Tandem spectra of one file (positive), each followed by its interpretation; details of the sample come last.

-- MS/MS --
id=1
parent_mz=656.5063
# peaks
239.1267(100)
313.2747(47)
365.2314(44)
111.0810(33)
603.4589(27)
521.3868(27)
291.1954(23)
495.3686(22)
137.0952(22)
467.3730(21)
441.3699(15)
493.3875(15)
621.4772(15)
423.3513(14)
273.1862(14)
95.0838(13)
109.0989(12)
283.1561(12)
Best ion formula, uncertain: C37H70NO8+. RT 15.5 min.
Peak formulas, by exact mass: 95.0838 C7H11+ | 111.0810 C7H11O+ | 137.0952 C9H13O+ | 239.1267 C13H19O4+ | 273.1862 C18H25O2+ | 291.1954 C18H27O3+ | 313.2747 C19H37O3+ | 467.3730 C28H51O5+ | 493.3875 C30H53O5+ | 495.3686 C29H51O6+ | 603.4589 C37H63O6+ | 621.4772 C37H65O7+

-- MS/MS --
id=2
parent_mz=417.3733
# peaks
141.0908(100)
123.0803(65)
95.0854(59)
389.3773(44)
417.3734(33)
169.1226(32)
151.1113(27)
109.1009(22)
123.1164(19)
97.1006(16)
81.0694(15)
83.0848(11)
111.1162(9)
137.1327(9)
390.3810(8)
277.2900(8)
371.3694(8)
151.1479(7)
Neutral losses: CO to 389.3773. Tentative formulas, best first: C28H49O2+ (94% of fragment height). Assuming C28H49O2+: peaks explained: 389.3773 C27H49O+, 371.3694 C27H47+, 277.2900 C20H37+, 169.1226 C10H17O2+, 151.1479 C11H19+, 151.1113 C10H15O+, 141.0908 C8H13O2+, 137.1327 C10H17+, 123.1164 C9H15+, 123.0803 C8H11O+, 111.1162 C8H15+, 109.1009 C8H13+, 97.1006 C7H13+, 95.0854 C7H11+, 83.0848 C6H11+, 81.0694 C6H9+. RT 15.8 min.

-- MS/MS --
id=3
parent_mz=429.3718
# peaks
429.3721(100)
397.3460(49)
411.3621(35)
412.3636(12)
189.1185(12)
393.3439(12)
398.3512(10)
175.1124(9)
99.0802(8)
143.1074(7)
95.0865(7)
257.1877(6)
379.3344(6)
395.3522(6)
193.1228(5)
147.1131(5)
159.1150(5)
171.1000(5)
C29H49O2+; most likely C29H48O2 as [M+H]+. No structure assigned. RT 15.5 min.
Peak formulas, by exact mass: 95.0865 C7H11+ | 99.0802 C6H11O+ | 143.1074 C8H15O2+ | 159.1150 C12H15+ | 175.1124 C12H15O+ | 193.1228 C12H17O2+ | 257.1877 C18H25O+ | 379.3344 C28H43+ | 397.3460 C28H45O+ | 411.3621 C29H47O+ | 429.3721 precursor
Possible structures for C29H48O2 [M+H]+ (probability): COC1CCC2(C)C3=CCC4(C)C(CCC4C(C)CCC(C)C(C)C)C(=CCC2C1)O3, p=10% | not listed, p=90%

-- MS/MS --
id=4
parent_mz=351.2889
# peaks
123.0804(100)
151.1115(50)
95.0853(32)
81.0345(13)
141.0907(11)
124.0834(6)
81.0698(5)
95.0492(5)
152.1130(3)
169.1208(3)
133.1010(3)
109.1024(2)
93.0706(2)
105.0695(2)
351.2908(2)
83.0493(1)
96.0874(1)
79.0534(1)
Tentative formulas, best first: C22H39O3+ (89% of fragment height). Assuming C22H39O3+: assigned ions: 151.1115 C10H15O+, 141.0907 C8H13O2+, 123.0804 C8H11O+, 95.0853 C7H11+, 95.0492 C6H7O+, 81.0698 C6H9+, 81.0345 C5H5O+. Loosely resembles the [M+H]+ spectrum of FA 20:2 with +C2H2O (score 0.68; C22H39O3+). RT 15.8 min.

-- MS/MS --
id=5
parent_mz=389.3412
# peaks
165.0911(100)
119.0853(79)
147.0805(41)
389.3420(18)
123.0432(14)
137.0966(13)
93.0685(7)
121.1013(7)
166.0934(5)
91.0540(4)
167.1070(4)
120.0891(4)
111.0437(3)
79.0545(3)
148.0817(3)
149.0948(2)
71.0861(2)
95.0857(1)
Tentative formulas, best first: C26H45O2+ (90% of fragment height). Assuming C26H45O2+: assigned ions: 167.1070 C10H15O2+, 165.0911 C10H13O2+, 147.0805 C10H11O+, 137.0966 C9H13O+, 123.0432 C7H7O2+, 119.0853 C9H11+, 93.0685 C7H9+, 91.0540 C7H7+. RT 15.9 min.

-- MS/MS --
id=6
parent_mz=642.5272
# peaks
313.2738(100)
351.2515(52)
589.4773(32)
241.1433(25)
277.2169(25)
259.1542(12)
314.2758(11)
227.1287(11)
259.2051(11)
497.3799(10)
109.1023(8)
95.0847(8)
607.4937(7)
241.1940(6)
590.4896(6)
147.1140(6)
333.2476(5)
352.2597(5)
Best ion formula, uncertain: C37H72NO7+. A better scan would help confirm this. RT 15.7 min.
Peak formulas, by exact mass: 95.0847 C7H11+ | 109.1023 C8H13+ | 227.1287 C12H19O4+ | 241.1433 C13H21O4+ | 241.1940 C18H25+ | 259.1542 C13H23O5+ | 259.2051 C18H27O+ | 277.2169 C18H29O2+ | 313.2738 C19H37O3+ | 351.2515 C21H35O4+ | 497.3799 C29H53O6+ | 589.4773 C37H65O5+ | 607.4937 C37H67O6+

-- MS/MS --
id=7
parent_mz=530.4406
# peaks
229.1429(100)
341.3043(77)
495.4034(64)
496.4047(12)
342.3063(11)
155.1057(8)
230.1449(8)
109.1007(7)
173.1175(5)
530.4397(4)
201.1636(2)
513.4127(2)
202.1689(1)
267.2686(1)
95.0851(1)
Best ion formula, uncertain: C30H60NO6+. RT 15.4 min.
Peak formulas, by exact mass: 109.1007 C8H13+ | 155.1057 C9H15O2+ | 173.1175 C9H17O3+ | 229.1429 C12H21O4+ | 341.3043 C21H41O3+ | 495.4034 C30H55O5+ | 530.4397 precursor

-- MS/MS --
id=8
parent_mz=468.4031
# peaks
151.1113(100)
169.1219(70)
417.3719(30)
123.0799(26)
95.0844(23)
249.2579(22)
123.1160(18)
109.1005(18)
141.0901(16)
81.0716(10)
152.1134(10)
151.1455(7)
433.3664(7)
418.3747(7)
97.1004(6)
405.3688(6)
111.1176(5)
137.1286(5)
C28H54NO4+; most likely C28H50O4 as [M+NH4]+. No structure assigned. RT 15.6 min.
Peak formulas, by exact mass: 81.0716 C6H9+ | 95.0844 C7H11+ | 97.1004 C7H13+ | 109.1005 C8H13+ | 111.1176 C8H15+ | 123.0799 C8H11O+ | 123.1160 C9H15+ | 141.0901 C8H13O2+ | 151.1113 C10H15O+ | 169.1219 C10H17O2+ | 249.2579 C18H33+ | 405.3688 C27H49O2+ | 433.3664 C28H49O3+

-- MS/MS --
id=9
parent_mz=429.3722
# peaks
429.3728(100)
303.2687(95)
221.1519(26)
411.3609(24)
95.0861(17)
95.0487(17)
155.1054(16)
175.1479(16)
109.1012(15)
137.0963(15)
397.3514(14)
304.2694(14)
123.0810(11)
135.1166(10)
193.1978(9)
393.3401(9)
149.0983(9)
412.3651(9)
C29H49O2+; most likely C29H48O2 as [M+H]+. No structure assigned. RT 15.7 min.
Peak formulas, by exact mass: 95.0487 C6H7O+ | 95.0861 C7H11+ | 109.1012 C8H13+ | 123.0810 C8H11O+ | 135.1166 C10H15+ | 137.0963 C9H13O+ | 155.1054 C9H15O2+ | 175.1479 C13H19+ | 221.1519 C14H21O2+ | 303.2687 C21H35O+ | 411.3609 C29H47O+ | 429.3728 precursor
Possible structures for C29H48O2 [M+H]+ (probability): CC(C)CCCC(C)C1CCC2C3=C(CCC21C)C1(C)CCC(O)C(C)(C=O)C1CC3, p=4% | CC(C)CCCC(C)C1CCC2(C)C1(C)CCC13OC21CCC1C(C)C(=O)CCC13C, p=4% | COC1=CC2=C(CO)CC3C(CCC4(C)C(C(C)CCCC(C)C)CCC34)C2(C)CC1, p=4% | COC(=O)C1CCC2(C)C(=CCC3C2CCC2(C)C(C(C)CCCC(C)C)CCC32)C1, p=3% | not listed, p=85%

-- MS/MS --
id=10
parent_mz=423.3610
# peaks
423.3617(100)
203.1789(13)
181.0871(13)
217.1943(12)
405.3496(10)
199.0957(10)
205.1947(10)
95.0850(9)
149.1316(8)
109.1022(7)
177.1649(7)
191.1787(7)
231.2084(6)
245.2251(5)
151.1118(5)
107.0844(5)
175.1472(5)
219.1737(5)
Best ion formula, uncertain: C30H47O+. RT 15.3 min.
Peak formulas, by exact mass: 95.0850 C7H11+ | 107.0844 C8H11+ | 109.1022 C8H13+ | 151.1118 C10H15O+ | 175.1472 C13H19+ | 177.1649 C13H21+ | 191.1787 C14H23+ | 203.1789 C15H23+ | 205.1947 C15H25+ | 217.1943 C16H25+ | 219.1737 C15H23O+ | 231.2084 C17H27+ | 245.2251 C18H29+ | 405.3496 C30H45+ | 423.3617 precursor

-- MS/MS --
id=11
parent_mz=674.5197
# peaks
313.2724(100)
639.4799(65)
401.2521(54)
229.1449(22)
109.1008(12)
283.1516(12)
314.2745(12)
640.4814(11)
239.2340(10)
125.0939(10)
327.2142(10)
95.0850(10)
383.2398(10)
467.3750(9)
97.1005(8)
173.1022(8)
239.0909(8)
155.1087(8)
Best ion formula, uncertain: C37H72NO9+. RT 15.4 min.
Peak formulas, by exact mass: 95.0850 C7H11+ | 97.1005 C7H13+ | 109.1008 C8H13+ | 125.0939 C8H13O+ | 229.1449 C12H21O4+ | 239.0909 C12H15O5+ | 239.2340 C16H31O+ | 283.1516 C15H23O5+ | 313.2724 C19H37O3+ | 327.2142 C18H31O5+ | 401.2521 C21H37O7+ | 467.3750 C28H51O5+ | 639.4799 C37H67O8+

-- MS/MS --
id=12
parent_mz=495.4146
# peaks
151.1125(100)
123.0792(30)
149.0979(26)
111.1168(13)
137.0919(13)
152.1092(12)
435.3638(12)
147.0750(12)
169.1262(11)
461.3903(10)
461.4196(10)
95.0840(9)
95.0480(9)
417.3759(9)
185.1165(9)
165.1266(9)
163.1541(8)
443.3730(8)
Best ion formula, uncertain: C29H55N2O4+. Another ion of the same compound would help confirm this. RT 15.2 min.
Peak formulas, by exact mass: 95.0480 C6H7O+ | 95.0840 C7H11+ | 111.1168 C8H15+ | 123.0792 C8H11O+ | 137.0919 C4H13N2O3+ | 147.0750 C5H11N2O3+ | 151.1125 C10H15O+ | 165.1266 C11H17O+ | 185.1165 C10H17O3+ | 417.3759 C28H49O2+

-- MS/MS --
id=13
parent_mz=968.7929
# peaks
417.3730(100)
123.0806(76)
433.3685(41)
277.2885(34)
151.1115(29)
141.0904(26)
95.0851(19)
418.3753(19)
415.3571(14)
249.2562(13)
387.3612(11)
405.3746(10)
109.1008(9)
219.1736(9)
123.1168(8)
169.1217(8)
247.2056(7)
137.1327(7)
Fragments with one fitting formula: 137.1327 C10H17+. RT 15.8 min.

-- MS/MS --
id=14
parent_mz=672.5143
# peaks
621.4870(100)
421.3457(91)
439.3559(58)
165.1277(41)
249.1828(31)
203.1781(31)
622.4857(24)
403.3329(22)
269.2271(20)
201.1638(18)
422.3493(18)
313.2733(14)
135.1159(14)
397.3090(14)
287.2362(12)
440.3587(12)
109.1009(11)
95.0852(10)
Tentative formulas, best first: C41H70NO6+ (100% of fragment height). RT 15.2 min.

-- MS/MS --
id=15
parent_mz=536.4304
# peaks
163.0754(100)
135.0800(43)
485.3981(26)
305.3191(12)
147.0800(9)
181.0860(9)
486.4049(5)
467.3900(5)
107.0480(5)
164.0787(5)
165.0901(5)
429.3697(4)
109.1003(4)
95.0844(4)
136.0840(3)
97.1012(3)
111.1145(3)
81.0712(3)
C32H58NO5+; most likely C32H54O5 as [M+NH4]+. No structure assigned. Class: Cinnamic acids and derivatives. A better scan would help confirm this. RT 15.2 min.
Peak formulas, by exact mass: 107.0480 C7H7O+ | 109.1003 C8H13+ | 135.0800 C9H11O+ | 147.0800 C10H11O+ | 163.0754 C10H11O2+ | 165.0901 C10H13O2+ | 181.0860 C10H13O3+ | 305.3191 C22H41+ | 429.3697 C29H49O2+

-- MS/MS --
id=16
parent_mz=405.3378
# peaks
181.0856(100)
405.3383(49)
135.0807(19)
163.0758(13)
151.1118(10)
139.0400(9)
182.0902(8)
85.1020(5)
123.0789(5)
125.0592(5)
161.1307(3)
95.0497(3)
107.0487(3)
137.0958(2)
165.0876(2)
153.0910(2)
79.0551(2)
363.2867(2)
Tentative formulas, best first: C26H45O3+ (86% of fragment height). Assuming C26H45O3+: fragment formulas: 181.0856 C10H13O3+, 163.0758 C10H11O2+, 151.1118 C10H15O+, 139.0400 C7H7O3+, 135.0807 C9H11O+, 125.0592 C7H9O2+, 123.0789 C8H11O+, 85.1020 C6H13+. RT 15.7 min.

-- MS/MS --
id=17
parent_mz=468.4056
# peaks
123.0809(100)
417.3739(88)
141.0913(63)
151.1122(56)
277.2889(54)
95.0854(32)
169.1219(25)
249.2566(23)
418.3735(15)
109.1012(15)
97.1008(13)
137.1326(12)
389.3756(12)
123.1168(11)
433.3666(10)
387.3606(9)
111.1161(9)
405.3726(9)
C28H54NO4+; most likely C28H50O4 as [M+NH4]+. No structure assigned. RT 15.8 min.
Peak formulas, by exact mass: 95.0854 C7H11+ | 97.1008 C7H13+ | 109.1012 C8H13+ | 111.1161 C8H15+ | 123.0809 C8H11O+ | 123.1168 C9H15+ | 137.1326 C10H17+ | 141.0913 C8H13O2+ | 151.1122 C10H15O+ | 169.1219 C10H17O2+ | 249.2566 C18H33+ | 277.2889 C20H37+ | 387.3606 C27H47O+ | 389.3756 C27H49O+ | 405.3726 C27H49O2+ | 433.3666 C28H49O3+

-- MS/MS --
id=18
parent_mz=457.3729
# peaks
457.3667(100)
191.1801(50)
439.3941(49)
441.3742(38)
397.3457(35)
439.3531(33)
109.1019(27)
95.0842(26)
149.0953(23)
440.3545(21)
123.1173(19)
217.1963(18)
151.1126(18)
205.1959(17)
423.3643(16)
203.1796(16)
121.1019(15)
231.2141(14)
Fragments with one fitting formula: 123.1173 C9H15+, 109.1019 C8H13+. RT 15.6 min.

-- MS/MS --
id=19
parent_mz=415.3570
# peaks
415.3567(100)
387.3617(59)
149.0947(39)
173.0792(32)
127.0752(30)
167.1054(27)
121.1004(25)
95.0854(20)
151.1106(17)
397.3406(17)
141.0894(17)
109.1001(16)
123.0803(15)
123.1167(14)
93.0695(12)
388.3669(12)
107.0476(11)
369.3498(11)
Best ion formula, uncertain: C28H47O2+. RT 15.3 min.
Peak formulas, by exact mass: 93.0695 C7H9+ | 95.0854 C7H11+ | 107.0476 C7H7O+ | 109.1001 C8H13+ | 123.0803 C8H11O+ | 123.1167 C9H15+ | 127.0752 C7H11O2+ | 141.0894 C8H13O2+ | 149.0947 C10H13O+ | 151.1106 C10H15O+ | 167.1054 C10H15O2+ | 369.3498 C27H45+ | 387.3617 C27H47O+ | 415.3567 precursor
Possible structures for C28H46O2 [M+H]+ (probability): C=CC(C)(O)CCC(C)C1CCC2C3CC=C4CC(C)(O)CCC4(C)C3CCC12C, p=10% | Cholesterol Formate, CC(C)CCCC(C)C1CCC2C3CC=C4CC(OC=O)CCC4(C)C3CCC12C, p=7% | not listed, p=83%

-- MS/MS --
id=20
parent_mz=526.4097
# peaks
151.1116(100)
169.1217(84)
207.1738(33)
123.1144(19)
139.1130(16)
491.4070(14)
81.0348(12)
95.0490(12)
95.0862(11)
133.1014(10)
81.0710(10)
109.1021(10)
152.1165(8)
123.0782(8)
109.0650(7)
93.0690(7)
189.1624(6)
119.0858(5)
Fragments with one fitting formula: 109.1021 C8H13+, 95.0862 C7H11+, 81.0710 C6H9+. RT 15.3 min.

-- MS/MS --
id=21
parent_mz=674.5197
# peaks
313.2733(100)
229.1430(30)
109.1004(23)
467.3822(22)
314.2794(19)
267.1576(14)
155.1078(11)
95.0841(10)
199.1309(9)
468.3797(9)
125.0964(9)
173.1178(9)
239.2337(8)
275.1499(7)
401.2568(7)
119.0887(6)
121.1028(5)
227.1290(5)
C37H72NO9+; most likely C37H68O9 as [M+NH4]+. No structure assigned. A better scan would help confirm this. RT 15.9 min.
Peak formulas, by exact mass: 95.0841 C7H11+ | 109.1004 C8H13+ | 125.0964 C8H13O+ | 155.1078 C9H15O2+ | 173.1178 C9H17O3+ | 199.1309 C11H19O3+ | 227.1290 C12H19O4+ | 229.1430 C12H21O4+ | 239.2337 C16H31O+ | 267.1576 C15H23O4+ | 275.1499 C13H23O6+ | 313.2733 C19H37O3+ | 401.2568 C21H37O7+

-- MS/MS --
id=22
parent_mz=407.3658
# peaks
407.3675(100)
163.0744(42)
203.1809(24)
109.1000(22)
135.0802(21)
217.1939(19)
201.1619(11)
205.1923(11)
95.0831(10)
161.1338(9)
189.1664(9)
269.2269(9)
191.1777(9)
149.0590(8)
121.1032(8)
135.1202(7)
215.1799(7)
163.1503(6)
Composition C30H47+; not identified further. RT 15.8 min.

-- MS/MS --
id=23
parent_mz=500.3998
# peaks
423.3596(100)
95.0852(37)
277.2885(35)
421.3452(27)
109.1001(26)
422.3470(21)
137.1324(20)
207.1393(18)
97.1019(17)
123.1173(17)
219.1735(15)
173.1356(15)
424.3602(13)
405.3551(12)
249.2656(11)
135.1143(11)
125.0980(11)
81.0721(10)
Fragments with one fitting formula: 123.1173 C9H15+, 97.1019 C7H13+. RT 15.9 min.

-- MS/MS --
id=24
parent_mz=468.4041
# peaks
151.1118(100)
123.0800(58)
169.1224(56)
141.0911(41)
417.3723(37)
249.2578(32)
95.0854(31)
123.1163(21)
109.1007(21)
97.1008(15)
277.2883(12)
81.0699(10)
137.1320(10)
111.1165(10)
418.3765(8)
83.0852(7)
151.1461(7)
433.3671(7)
C28H54NO4+; most likely C28H50O4 as [M+NH4]+. No structure assigned. RT 15.6 min.
Peak formulas, by exact mass: 81.0699 C6H9+ | 83.0852 C6H11+ | 95.0854 C7H11+ | 97.1008 C7H13+ | 109.1007 C8H13+ | 111.1165 C8H15+ | 123.0800 C8H11O+ | 123.1163 C9H15+ | 137.1320 C10H17+ | 141.0911 C8H13O2+ | 151.1118 C10H15O+ | 151.1461 C11H19+ | 169.1224 C10H17O2+ | 249.2578 C18H33+ | 277.2883 C20H37+ | 433.3671 C28H49O3+

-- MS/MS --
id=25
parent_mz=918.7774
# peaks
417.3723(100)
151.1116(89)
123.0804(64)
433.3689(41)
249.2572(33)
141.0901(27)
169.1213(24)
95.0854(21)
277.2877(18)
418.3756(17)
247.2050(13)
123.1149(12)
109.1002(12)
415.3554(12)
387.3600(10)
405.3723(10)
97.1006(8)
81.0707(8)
Fragments with one fitting formula: 97.1006 C7H13+, 81.0707 C6H9+. RT 15.7 min.

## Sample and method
Sample origin: Euphorbia milii
MS platform: Maxis II q-TOF
Study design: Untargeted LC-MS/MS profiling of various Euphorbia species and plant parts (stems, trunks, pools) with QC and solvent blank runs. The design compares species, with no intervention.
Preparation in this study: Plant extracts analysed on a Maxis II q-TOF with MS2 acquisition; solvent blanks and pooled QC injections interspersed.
Dataset: Various plant parts
